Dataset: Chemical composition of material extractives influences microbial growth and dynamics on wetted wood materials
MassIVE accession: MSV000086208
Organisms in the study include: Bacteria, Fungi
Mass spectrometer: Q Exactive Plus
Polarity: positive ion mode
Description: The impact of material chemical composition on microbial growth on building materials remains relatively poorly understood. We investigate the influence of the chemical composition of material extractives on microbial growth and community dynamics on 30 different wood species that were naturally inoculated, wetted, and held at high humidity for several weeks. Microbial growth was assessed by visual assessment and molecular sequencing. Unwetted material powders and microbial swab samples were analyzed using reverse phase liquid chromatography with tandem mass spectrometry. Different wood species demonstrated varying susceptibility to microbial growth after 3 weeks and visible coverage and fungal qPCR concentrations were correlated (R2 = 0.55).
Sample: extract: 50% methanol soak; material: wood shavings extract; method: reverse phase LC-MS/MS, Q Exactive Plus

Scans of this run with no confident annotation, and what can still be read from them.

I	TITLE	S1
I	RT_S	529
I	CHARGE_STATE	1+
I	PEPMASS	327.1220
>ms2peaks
(59.049 19) (C3H7O+)
(98.984 77)
(137.060 32) (C8H9O2+)
(147.044 12) (C9H7O2+)
(163.039 11) (C9H7O3+)
(175.039 100) (C10H7O3+)
(177.055 10) (C10H9O3+)
(205.049 11) (C11H9O4+)
(217.050 10) (C12H9O4+)
(256.109 19) (C16H16O3+•)
Call: Best ion formula, uncertain: C19H19O5+.

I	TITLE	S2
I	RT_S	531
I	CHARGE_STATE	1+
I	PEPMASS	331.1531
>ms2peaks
(91.054 28) (C7H7+)
(137.060 100) (C8H9O2+)
(149.060 37) (C9H9O2+)
(151.075 50) (C9H11O2+)
(154.062 22) (C8H10O3+•)
(167.071 23) (C9H11O3+)
(207.064 28) (C11H11O4+)
(227.106 25) (C15H15O2+)
(255.102 19) (C16H15O3+ (loss of C3H8O2))
(315.085 23)
Call: C19H23O5+; most likely C19H22O5 as [M+H]+. No structure assigned.

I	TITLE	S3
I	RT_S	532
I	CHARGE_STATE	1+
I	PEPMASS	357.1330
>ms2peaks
(118.077 15) (C9H10+•)
(137.059 27) (C8H9O2+)
(161.096 100) (C11H13O+)
(162.099 8)
(176.120 25) (C12H16O+•)
(177.091 37) (C11H13O2+)
(177.123 5)
(249.185 81)
(250.188 19)
(286.120 36) (C17H18O4+•)
Call: C20H21O6+; most likely C20H20O6 as [M+H]+. No structure assigned.
Structure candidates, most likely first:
Conidendrin, COc1cc(C2c3cc(O)c(OC)cc3CC3C(=O)OCC32)ccc1O as [M+H]+ (0.37)
Acutissimalignan b, COc1cc(C=C2C(=O)OCC2Cc2ccc(O)c(OC)c2)ccc1O as [M+H]+ (0.06)
Hydroxymatairesinol, COc1cc(CC2C(=O)OCC2C(O)c2ccc(O)c(OC)c2)ccc1O as [M+H-H2O]+ (0.05)
Pluviatolide, COc1cc(CC2C(=O)OCC2Cc2ccc3c(c2)OCO3)ccc1O as [M+H]+ (0.04)
Balanophonin, COc1cc(C2Oc3c(OC)cc(C=CC=O)cc3C2CO)ccc1O as [M+H]+ (0.03)
something else (0.45)

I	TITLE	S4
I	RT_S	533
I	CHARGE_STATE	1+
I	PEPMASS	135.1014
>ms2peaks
(73.065 100) (C4H9O+ (loss of C2H6O2))
(74.068 6)
(89.060 23) (C4H9O2+ (loss of C2H6O))
(117.091 2)
Call: Likely 2-(2-Ethoxyethoxy)ethanol, CCOCCOCCO (C6H14O3, [M+H]+).
Structure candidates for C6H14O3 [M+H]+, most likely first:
2-(2-Ethoxyethoxy)ethanol, CCOCCOCCO (0.80)
something else (0.20)

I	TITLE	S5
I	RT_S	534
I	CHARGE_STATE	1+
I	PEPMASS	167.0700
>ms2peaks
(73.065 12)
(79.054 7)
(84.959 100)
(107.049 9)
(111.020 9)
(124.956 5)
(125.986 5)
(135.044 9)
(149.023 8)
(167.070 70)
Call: C9H11O3+; most likely C9H10O3 as [M+H]+. No structure assigned. Much of the strong signal is not assigned to this ion.

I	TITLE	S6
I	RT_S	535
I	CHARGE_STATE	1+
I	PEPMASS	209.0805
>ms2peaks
(59.049 18) (C3H7O+)
(84.959 100)
(93.033 20) (C6H5O+)
(93.070 21) (C7H9+)
(106.041 48) (C7H6O+•)
(121.064 59) (C8H9O+ (loss of C3H4O3))
(125.060 19) (C7H9O2+ (loss of C4H4O2))
(149.059 76) (C9H9O2+ (loss of C2H4O2))
(177.054 39) (C10H9O3+ (loss of CH4O))
(209.080 63) (C11H13O4+ (precursor))
Call: Composition C11H13O4+; not identified further.
Structure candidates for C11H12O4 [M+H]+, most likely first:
Sinapaldehyde, COc1cc(C=CC=O)cc(OC)c1O (0.19)
Methyl ferulate, COC(=O)C=Cc1ccc(O)c(OC)c1 (0.06)
something else (0.75)

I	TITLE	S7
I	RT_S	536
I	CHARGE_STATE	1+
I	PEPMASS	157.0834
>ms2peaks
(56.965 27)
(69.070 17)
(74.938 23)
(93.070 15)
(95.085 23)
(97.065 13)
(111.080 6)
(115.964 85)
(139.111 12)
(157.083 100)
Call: Best ion formula, uncertain: C6H14NaO3+. A better scan would help confirm this. Much of the strong signal is not assigned to this ion.

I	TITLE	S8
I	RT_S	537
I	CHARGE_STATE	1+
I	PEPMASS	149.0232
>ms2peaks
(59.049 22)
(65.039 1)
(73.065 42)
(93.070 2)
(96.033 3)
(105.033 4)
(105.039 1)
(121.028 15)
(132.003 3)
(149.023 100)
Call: Best ion formula, uncertain: C8H5O3+. A better scan would help confirm this.
